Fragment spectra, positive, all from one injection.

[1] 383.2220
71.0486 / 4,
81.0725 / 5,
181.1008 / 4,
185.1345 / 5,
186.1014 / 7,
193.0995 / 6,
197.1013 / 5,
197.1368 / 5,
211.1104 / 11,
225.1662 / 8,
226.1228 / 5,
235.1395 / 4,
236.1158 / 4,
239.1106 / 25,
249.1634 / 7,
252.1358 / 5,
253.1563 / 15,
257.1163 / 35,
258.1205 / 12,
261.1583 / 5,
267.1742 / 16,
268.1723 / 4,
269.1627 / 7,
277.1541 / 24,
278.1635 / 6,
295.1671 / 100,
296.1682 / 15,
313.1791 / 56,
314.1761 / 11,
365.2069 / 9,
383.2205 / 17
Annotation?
Ion formula probably C24H31O4+. It comes off at 4.8 min.
Peak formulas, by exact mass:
  383.2205 = C24H31O4+ (precursor)
  365.2069 = C24H29O3+
  313.1791 = C20H25O3+
  295.1671 = C20H23O2+
  267.1742 = C19H23O+
  257.1163 = C16H17O3+
  253.1563 = C18H21O+
  249.1634 = C19H21+
  211.1104 = C15H15O+
  193.0995 = C15H13+
  181.1008 = C14H13+
  71.0486 = C4H7O+

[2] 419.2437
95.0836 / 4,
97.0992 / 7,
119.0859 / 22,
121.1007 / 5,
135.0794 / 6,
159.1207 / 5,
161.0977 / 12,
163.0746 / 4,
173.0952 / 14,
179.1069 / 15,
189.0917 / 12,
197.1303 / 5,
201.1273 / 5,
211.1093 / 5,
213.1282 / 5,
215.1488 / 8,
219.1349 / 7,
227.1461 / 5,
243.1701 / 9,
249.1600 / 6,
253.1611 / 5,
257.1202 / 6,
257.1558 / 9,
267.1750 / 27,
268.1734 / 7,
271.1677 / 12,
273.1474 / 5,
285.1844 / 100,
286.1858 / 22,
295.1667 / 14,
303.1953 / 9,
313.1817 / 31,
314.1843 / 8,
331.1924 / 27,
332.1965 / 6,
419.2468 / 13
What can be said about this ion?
Ion C24H35O6+, likely [M+H]+ of C24H34O6; structure open. A better scan would help confirm this. It comes off at 4.9 min.
Peak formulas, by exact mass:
  419.2468 = C24H35O6+ (precursor)
  331.1924 = C20H27O4+
  313.1817 = C20H25O3+
  303.1953 = C19H27O3+
  285.1844 = C19H25O2+
  273.1474 = C17H21O3+
  271.1677 = C18H23O2+
  267.1750 = C19H23O+
  257.1558 = C17H21O2+
  219.1349 = C14H19O2+
  213.1282 = C15H17O+
  211.1093 = C15H15O+
  201.1273 = C14H17O+
  197.1303 = C15H17+
  189.0917 = C12H13O2+
  179.1069 = C11H15O2+
  173.0952 = C12H13O+
  163.0746 = C10H11O2+
  161.0977 = C11H13O+
  135.0794 = C9H11O+
  121.1007 = C9H13+
  119.0859 = C9H11+
  97.0992 = C7H13+
  95.0836 = C7H11+

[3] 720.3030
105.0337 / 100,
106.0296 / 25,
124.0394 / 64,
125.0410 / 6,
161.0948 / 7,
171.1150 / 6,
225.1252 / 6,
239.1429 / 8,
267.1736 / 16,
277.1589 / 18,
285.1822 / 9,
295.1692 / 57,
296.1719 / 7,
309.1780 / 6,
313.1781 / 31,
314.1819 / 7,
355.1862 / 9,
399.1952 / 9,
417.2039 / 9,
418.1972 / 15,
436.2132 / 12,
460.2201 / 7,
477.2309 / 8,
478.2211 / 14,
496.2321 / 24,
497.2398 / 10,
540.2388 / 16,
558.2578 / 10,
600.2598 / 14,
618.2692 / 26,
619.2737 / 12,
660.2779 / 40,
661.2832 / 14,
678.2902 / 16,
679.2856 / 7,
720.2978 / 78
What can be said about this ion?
Ion C39H46NO12+, likely [M+H]+ of C39H45NO12; structure open. It comes off at 5.1 min.
Peak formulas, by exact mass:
  720.2978 = C39H46NO12+ (precursor)
  678.2902 = C37H44NO11+
  660.2779 = C37H42NO10+
  618.2692 = C35H40NO9+
  600.2598 = C35H38NO8+
  540.2388 = C33H34NO6+
  497.2398 = C25H37O10+
  478.2211 = C28H32NO6+
  460.2201 = C21H34NO10+
  417.2039 = C27H29O4+
  399.1952 = C27H27O3+
  355.1862 = C22H27O4+
  313.1781 = C20H25O3+
  295.1692 = C20H23O2+
  285.1822 = C19H25O2+
  277.1589 = C20H21O+
  267.1736 = C19H23O+
  239.1429 = C17H19O+
  225.1252 = C16H17O+
  171.1150 = C13H15+
  161.0948 = C11H13O+
  124.0394 = C6H6NO2+
  106.0296 = C6H4NO+
  105.0337 = C7H5O+

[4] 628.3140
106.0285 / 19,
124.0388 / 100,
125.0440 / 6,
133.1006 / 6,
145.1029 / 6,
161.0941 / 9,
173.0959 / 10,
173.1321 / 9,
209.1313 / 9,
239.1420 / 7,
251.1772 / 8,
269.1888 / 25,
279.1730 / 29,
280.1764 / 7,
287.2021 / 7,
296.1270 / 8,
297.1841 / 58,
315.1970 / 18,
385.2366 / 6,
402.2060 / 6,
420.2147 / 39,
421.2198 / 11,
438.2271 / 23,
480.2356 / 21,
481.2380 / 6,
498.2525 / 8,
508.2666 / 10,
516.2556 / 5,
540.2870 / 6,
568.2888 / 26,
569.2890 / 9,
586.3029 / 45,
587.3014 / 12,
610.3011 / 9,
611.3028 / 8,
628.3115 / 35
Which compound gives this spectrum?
Tentatively C=C1CC(OC(C)=O)C(OC(=O)c2cccnc2)C(C)(C)C=CC(C)C(=O)C2(OC(C)=O)CC(C)C(OC(=O)C(C)C)C2C1O or a related isomer (C34H45NO10, [M+H]+). It comes off at 5.3 min.
Peak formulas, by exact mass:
  628.3115 = C34H46NO10+ (precursor)
  610.3011 = C34H44NO9+
  586.3029 = C32H44NO9+
  568.2888 = C32H42NO8+
  516.2556 = C28H38NO8+
  508.2666 = C30H38NO6+
  498.2525 = C28H36NO7+
  480.2356 = C28H34NO6+
  438.2271 = C26H32NO5+
  420.2147 = C26H30NO4+
  402.2060 = C26H28NO3+
  385.2366 = C24H33O4+
  315.1970 = C20H27O3+
  297.1841 = C20H25O2+
  296.1270 = C18H18NO3+
  287.2021 = C19H27O2+
  279.1730 = C20H23O+
  269.1888 = C19H25O+
  251.1772 = C19H23+
  239.1420 = C17H19O+
  209.1313 = C16H17+
  173.1321 = C13H17+
  173.0959 = C12H13O+
  161.0941 = C11H13O+
  133.1006 = C10H13+
  124.0388 = C6H6NO2+
  106.0285 = C6H4NO+

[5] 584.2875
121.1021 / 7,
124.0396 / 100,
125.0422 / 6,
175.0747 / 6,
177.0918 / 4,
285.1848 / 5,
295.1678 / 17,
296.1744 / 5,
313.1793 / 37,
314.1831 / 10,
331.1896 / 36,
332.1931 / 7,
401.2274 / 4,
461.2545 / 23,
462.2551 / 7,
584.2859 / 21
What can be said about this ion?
Tentatively CC(=O)OC(CC1=CC(=O)OC1)C1(C)C2CCC=C(C)C2(C)C(OC(=O)c2cccnc2)C(OC(=O)C(C)C)C1(C)O or a related isomer (C32H41NO9, [M+H]+). Class: Prenol lipids. It comes off at 5.3 min.
Chance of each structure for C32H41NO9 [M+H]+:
  CC(=O)OC(CC1=CC(=O)OC1)C1(C)C2CCC=C(C)C2(C)C(OC(=O)c2cccnc2)C(OC(=O)C(C)C)C1(C)O: 0.22
  other: 0.78
Peak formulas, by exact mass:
  584.2859 = C32H42NO9+ (precursor)
  461.2545 = C26H37O7+
  331.1896 = C20H27O4+
  313.1793 = C20H25O3+
  295.1678 = C20H23O2+
  285.1848 = C19H25O2+
  177.0918 = C11H13O2+
  175.0747 = C11H11O2+
  124.0396 = C6H6NO2+
  121.1021 = C9H13+

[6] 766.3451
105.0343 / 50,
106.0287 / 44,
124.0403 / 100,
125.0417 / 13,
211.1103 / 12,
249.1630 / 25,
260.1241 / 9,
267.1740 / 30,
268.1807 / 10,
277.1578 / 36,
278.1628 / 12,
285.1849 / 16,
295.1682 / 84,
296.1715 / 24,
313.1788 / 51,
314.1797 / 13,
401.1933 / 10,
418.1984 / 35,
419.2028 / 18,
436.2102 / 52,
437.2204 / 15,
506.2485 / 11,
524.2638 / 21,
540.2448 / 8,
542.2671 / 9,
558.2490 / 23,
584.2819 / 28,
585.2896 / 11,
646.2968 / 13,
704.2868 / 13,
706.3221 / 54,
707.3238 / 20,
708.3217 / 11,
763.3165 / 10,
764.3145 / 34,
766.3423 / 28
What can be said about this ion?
Precursor loses C2H4O2 to 706.3221. It comes off at 5.5 min.

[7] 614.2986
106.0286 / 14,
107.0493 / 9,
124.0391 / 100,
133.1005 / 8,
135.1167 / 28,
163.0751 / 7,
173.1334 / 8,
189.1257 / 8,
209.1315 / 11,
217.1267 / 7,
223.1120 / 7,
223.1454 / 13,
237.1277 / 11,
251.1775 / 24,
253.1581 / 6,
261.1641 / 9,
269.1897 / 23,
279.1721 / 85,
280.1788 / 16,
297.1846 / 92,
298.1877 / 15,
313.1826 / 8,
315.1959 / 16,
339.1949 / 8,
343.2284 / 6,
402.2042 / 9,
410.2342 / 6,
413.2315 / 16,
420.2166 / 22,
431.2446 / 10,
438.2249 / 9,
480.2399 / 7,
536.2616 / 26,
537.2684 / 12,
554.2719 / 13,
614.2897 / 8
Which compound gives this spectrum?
Ion formula probably C33H44NO10+. Another ion of the same compound would help confirm this. It comes off at 5.5 min.
Peak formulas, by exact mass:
  614.2897 = C33H44NO10+ (precursor)
  554.2719 = C31H40NO8+
  537.2684 = C28H41O10+
  536.2616 = C31H38NO7+
  480.2399 = C28H34NO6+
  438.2249 = C26H32NO5+
  420.2166 = C26H30NO4+
  413.2315 = C25H33O5+
  402.2042 = C26H28NO3+
  343.2284 = C22H31O3+
  339.1949 = C22H27O3+
  315.1959 = C20H27O3+
  297.1846 = C20H25O2+
  279.1721 = C20H23O+
  269.1897 = C19H25O+
  261.1641 = C20H21+
  253.1581 = C18H21O+
  251.1775 = C19H23+
  237.1277 = C17H17O+
  223.1454 = C17H19+
  223.1120 = C16H15O+
  209.1315 = C16H17+
  189.1257 = C13H17O+
  173.1334 = C13H17+
  163.0751 = C10H11O2+
  135.1167 = C10H15+
  133.1005 = C10H13+
  124.0391 = C6H6NO2+
  107.0493 = C7H7O+
  106.0286 = C6H4NO+

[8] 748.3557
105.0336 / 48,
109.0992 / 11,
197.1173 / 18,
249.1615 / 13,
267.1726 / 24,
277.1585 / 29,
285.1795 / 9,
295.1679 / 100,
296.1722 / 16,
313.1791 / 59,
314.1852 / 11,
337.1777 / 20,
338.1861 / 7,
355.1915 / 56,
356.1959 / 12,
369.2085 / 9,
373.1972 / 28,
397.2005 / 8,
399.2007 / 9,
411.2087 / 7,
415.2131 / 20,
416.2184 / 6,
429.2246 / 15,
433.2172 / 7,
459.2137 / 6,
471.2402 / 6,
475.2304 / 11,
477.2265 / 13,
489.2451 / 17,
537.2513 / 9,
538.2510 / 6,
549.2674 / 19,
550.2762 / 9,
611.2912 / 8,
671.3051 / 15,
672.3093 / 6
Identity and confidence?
Ion C38H54NO14+, likely [M+NH4]+ of C38H50O14; structure open. It comes off at 5.5 min.
Peak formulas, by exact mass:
  671.3051 = C36H47O12+
  550.2762 = C32H40NO7+
  549.2674 = C29H41O10+
  538.2510 = C23H40NO13+
  489.2451 = C27H37O8+
  475.2304 = C26H35O8+
  433.2172 = C24H33O7+
  429.2246 = C25H33O6+
  411.2087 = C32H27+
  399.2007 = C20H31O8+
  397.2005 = C24H29O5+
  337.1777 = C22H25O3+
  313.1791 = C20H25O3+
  295.1679 = C20H23O2+
  277.1585 = C20H21O+
  267.1726 = C19H23O+
  249.1615 = C19H21+
  197.1173 = C11H17O3+
  109.0992 = C8H13+
  105.0336 = C7H5O+

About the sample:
MS platform: Maxis II q-TOF
Preparation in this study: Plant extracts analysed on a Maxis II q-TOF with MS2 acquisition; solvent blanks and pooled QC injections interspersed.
Sample: run type: pooled QC
Project: Various plant parts
